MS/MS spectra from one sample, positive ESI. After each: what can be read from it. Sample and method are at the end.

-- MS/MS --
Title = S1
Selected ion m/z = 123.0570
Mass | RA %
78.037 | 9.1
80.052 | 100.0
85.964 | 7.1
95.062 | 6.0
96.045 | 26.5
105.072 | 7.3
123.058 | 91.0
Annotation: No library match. No confident formula. Mass differences fit HCN to 96.045, HNCO to 80.052. By mass alone: 95.062 C5H7N2+. Eluted at 2.0 min.

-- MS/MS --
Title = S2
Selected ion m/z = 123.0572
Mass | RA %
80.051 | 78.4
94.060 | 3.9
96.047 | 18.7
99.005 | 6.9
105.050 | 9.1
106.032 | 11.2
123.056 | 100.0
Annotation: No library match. No confident formula. Mass differences fit HCN to 96.047, HNCO to 80.051. By mass alone: 80.051 C5H6N+. Eluted at 2.0 min.

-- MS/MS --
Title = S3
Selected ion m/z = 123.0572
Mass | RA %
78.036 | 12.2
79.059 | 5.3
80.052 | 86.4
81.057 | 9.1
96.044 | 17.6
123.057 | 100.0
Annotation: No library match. No confident formula. Mass differences fit HNCO to 80.052, CH3NO to 78.036. Eluted at 2.1 min.

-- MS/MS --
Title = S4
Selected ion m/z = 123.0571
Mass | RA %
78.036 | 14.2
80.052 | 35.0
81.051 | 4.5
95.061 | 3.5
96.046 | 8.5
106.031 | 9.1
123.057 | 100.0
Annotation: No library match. No confident formula. Mass differences fit NH3 to 106.031, HCN to 96.046, HNCO to 80.052, CH3NO to 78.036. By mass alone: 95.061 C5H7N2+. Eluted at 2.1 min.

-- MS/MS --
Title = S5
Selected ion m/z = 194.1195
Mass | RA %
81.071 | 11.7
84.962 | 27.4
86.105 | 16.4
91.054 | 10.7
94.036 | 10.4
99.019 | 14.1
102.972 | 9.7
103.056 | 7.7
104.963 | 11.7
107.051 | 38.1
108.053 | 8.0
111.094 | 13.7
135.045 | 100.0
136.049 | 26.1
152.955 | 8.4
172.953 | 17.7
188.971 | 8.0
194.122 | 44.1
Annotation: Ion formula probably C11H16NO2+. This scan alone may not settle the call. Some main peaks are unassigned, so the spectrum may be mixed. Eluted at 2.2 min.

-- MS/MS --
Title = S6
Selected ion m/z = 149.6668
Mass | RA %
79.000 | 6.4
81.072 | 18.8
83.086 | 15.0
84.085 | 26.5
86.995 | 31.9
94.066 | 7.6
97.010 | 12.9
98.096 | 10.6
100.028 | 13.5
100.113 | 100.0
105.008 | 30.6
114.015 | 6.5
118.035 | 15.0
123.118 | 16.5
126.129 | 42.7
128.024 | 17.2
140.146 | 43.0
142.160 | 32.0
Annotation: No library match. No confident formula. Eluted at 2.2 min.

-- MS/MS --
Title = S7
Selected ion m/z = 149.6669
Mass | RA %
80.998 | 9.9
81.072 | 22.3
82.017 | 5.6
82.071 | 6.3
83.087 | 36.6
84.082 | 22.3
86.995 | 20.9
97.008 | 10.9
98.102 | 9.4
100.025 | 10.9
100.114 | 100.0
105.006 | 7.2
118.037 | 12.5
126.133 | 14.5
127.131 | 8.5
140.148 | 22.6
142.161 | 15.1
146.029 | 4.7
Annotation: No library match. No confident formula. Eluted at 2.2 min.

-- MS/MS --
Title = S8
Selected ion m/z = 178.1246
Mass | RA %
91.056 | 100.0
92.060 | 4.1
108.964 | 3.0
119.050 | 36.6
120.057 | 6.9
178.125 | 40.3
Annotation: The ion is C11H16NO+. This scan alone may not settle the call. Some main peaks are unassigned, so the spectrum may be mixed. Eluted at 2.2 min.

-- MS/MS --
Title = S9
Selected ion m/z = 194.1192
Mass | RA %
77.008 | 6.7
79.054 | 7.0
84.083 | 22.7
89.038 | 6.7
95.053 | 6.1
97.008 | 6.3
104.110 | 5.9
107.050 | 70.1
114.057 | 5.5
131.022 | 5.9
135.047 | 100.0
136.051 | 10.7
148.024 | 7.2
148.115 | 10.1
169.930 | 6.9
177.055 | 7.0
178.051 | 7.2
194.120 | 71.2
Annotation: The ion is C11H16NO2+. This scan alone may not settle the call. Eluted at 2.2 min.

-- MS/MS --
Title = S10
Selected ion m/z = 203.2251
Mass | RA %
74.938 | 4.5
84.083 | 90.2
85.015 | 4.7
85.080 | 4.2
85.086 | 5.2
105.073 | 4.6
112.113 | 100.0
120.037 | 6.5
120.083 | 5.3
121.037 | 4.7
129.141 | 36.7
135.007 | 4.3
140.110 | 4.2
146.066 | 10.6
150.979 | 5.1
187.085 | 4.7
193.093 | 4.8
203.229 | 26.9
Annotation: Ion formula probably C10H27N4+. This scan alone may not settle the call. Some main peaks are unassigned, so the spectrum may be mixed. Eluted at 2.2 min.

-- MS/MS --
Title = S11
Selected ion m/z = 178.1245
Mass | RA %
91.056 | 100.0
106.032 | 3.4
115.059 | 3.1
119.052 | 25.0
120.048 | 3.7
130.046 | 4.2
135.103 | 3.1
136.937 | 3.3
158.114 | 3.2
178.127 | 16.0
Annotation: The ion is C11H16NO+. This scan alone may not settle the call. Some main peaks are unassigned, so the spectrum may be mixed. Eluted at 2.2 min.

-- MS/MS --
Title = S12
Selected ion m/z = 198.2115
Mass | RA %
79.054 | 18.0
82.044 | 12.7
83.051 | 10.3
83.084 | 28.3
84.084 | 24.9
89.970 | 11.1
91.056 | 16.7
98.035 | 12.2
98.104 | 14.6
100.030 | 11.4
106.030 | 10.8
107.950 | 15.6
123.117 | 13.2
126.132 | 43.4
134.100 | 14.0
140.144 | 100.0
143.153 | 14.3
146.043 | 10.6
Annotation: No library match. No confident formula. By mass alone: 140.144 C9H18N+. Eluted at 2.2 min.

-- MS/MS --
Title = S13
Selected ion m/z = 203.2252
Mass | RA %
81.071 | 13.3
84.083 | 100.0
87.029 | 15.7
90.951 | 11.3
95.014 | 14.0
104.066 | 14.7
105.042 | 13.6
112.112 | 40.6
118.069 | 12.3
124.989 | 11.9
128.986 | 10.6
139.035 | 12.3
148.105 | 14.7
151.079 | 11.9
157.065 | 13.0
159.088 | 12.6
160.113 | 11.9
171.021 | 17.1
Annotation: Ion formula probably C10H27N4+. This scan alone may not settle the call. Some main peaks are unassigned, so the spectrum may be mixed. Eluted at 2.3 min.

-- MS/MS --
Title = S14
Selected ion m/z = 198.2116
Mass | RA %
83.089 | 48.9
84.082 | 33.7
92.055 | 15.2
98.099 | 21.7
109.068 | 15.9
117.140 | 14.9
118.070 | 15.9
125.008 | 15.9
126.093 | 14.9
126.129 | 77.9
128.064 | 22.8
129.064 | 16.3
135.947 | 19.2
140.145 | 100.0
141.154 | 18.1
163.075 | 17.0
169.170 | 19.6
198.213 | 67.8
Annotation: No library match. No confident formula. By mass alone: 140.145 C9H18N+, 126.129 C8H16N+. Eluted at 2.3 min.

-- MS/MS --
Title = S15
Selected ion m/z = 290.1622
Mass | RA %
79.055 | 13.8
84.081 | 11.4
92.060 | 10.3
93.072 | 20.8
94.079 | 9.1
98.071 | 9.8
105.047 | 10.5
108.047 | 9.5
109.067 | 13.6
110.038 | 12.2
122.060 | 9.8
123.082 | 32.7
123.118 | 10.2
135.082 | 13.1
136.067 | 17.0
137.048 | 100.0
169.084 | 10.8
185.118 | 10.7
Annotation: Ion formula probably C13H24NO6+. This scan alone may not settle the call. Eluted at 2.3 min.
Peaks:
- 79.055: C6H7+
- 84.081: C5H10N+
- 122.060: C7H8NO+
- 123.118: C9H15+
- 135.082: C9H11O+
- 185.118: C10H17O3+

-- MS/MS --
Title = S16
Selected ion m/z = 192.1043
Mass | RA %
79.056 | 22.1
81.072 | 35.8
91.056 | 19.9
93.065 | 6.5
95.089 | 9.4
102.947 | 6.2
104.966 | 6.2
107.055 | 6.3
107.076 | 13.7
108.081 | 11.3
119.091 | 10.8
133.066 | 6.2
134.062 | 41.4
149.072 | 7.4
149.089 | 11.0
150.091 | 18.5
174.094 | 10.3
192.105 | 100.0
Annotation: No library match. No confident formula. Mass differences fit H2O to 174.094. By mass alone: 79.056 C6H7+. Eluted at 2.4 min.

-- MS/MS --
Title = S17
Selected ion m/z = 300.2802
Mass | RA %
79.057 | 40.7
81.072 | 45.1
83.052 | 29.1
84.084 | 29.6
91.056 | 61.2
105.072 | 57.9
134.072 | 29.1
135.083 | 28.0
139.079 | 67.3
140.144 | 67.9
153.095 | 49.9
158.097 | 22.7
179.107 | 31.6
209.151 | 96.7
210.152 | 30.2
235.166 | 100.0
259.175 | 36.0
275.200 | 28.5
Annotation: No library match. No confident formula. Eluted at 2.4 min.

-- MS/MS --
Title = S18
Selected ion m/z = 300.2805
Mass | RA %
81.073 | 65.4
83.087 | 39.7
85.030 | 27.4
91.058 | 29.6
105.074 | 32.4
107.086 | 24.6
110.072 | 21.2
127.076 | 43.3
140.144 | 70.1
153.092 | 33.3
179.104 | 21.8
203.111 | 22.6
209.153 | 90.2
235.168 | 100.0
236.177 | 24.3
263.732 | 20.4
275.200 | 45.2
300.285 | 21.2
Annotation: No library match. No confident formula. By mass alone: 83.087 C6H11+. Eluted at 2.4 min.

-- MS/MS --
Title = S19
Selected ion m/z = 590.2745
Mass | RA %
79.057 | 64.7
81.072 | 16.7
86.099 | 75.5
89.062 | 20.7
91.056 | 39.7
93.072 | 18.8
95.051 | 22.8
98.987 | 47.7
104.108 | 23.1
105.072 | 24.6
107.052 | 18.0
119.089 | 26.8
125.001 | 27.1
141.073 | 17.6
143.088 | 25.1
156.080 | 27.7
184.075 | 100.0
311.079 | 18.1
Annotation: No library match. No confident formula. By mass alone: 104.108 C5H14NO+, 95.051 C6H7O+. Often a marker: 104.108 (choline); isomers are possible. Eluted at 2.4 min.

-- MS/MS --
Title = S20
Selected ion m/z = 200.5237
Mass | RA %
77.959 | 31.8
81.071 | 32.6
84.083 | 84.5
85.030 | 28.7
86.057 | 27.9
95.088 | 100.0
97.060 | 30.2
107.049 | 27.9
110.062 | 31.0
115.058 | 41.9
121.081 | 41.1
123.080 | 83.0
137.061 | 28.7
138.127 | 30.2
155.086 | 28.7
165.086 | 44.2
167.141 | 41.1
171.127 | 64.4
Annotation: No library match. No confident formula. Eluted at 2.5 min.

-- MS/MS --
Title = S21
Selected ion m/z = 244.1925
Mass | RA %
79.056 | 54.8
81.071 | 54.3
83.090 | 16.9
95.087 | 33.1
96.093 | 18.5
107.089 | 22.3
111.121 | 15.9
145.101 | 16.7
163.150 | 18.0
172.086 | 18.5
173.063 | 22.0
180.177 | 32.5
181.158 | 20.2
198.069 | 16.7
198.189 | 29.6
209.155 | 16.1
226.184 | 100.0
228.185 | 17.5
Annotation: Likely formula C13H25NO3 ([M+H]+, ion C13H26NO3+). Eluted at 2.5 min.

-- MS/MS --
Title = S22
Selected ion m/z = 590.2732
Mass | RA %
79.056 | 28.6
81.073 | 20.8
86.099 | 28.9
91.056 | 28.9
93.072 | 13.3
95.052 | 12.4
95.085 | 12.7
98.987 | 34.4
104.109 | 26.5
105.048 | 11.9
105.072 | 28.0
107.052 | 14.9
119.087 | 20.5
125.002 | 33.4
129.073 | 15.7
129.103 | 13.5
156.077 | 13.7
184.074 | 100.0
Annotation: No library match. No confident formula. By mass alone: 104.109 C5H14NO+. Often a marker: 104.109 (choline); isomers are possible. Eluted at 2.5 min.

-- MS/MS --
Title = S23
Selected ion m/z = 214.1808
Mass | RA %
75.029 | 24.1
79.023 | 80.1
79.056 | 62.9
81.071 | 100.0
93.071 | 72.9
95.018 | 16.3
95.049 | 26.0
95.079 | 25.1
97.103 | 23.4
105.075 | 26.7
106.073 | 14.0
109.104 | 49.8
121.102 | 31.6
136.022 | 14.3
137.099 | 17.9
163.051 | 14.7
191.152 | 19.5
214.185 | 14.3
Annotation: Ion formula probably C12H24NO2+. Some main peaks are unassigned, so the spectrum may be mixed. Eluted at 2.5 min.

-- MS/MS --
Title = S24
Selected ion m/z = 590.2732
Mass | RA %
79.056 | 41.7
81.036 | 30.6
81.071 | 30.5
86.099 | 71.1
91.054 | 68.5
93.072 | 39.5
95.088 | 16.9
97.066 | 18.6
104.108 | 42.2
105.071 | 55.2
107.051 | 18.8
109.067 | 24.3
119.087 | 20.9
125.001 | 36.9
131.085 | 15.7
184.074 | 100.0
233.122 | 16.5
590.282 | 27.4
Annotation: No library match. No confident formula. By mass alone: 104.108 C5H14NO+, 97.066 C6H9O+, 93.072 C7H9+, 81.071 C6H9+, 79.056 C6H7+. Often a marker: 104.108 (choline); isomers are possible. Eluted at 2.5 min.

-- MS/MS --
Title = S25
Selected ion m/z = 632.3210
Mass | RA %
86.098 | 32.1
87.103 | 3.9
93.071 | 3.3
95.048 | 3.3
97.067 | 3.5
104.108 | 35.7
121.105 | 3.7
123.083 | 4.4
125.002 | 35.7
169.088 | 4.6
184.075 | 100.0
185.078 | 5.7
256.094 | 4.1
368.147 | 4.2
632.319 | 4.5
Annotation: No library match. No confident formula. By mass alone: 104.108 C5H14NO+, 86.098 C5H12N+. Often a marker: 104.108 (choline); isomers are possible. Eluted at 2.6 min.

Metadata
Organism: Mus musculus
MS platform: maXis
Study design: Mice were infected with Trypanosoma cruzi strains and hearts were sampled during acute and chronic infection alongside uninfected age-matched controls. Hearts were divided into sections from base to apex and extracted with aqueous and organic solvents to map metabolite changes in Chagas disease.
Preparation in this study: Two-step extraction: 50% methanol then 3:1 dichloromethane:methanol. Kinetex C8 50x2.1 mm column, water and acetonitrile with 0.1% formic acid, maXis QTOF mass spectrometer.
This injection: material: heart tissue; health: acute Trypanosoma cruzi infection (Chagas disease)
Title: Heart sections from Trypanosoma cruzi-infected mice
